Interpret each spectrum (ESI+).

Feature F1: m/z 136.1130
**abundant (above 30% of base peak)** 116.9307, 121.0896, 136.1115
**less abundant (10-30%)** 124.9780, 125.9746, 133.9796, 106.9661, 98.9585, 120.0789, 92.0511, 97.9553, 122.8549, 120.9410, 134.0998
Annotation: Best ion formula, uncertain: C9H14N+. Much of the strong signal is not assigned to this ion. Retention 5.3 min.

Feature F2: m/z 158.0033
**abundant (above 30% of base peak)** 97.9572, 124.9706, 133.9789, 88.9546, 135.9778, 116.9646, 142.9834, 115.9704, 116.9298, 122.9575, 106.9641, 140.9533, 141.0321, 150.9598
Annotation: Likely inorganic or metal-containing ion. Confidence 0.65. Retention 5.3 min.

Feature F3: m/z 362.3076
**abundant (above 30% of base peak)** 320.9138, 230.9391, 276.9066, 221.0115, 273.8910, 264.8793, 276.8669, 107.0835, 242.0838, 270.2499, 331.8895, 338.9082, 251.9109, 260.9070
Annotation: Best ion formula, uncertain: C23H40NO2+. Much of the strong signal is not assigned to this ion. Retention 5.5 min.

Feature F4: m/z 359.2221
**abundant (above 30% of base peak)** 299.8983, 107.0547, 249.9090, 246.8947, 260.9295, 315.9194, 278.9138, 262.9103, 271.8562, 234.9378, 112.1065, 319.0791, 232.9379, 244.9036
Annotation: Best ion formula, uncertain: C20H32NaO4+. Much of the strong signal is not assigned to this ion. Retention 5.9 min.

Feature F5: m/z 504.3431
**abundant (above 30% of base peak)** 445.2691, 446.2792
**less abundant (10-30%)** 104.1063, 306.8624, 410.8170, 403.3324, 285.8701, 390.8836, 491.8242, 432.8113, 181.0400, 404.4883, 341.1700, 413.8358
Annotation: Best ion formula, uncertain: C24H52NNaO6P+. This scan alone may not settle the call. Much of the strong signal is not assigned to this ion. Retention 6.4 min.

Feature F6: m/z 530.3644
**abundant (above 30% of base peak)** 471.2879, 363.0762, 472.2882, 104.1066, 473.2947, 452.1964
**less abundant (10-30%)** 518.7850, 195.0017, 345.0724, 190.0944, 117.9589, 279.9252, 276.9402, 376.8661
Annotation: Best ion formula, uncertain: C28H53NO6P+. Much of the strong signal is not assigned to this ion. Retention 6.6 min.

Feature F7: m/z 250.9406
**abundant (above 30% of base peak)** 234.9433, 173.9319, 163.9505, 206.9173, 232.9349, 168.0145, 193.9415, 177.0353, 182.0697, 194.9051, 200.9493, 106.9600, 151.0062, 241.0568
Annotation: Likely inorganic or metal-containing ion. Confidence 0.65. Retention 6.6 min.

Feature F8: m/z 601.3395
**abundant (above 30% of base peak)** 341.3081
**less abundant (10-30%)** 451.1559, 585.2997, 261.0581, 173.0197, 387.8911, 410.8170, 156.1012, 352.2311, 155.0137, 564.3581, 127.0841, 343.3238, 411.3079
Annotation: Best ion formula, uncertain: C27H54O12P+. This scan alone may not settle the call. Retention 6.7 min.

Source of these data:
Source: Homo sapiens
MS platform: maXis
Preparation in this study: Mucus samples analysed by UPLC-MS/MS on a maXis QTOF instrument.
Material: sinus mucus
Project: CF sinusitis samples
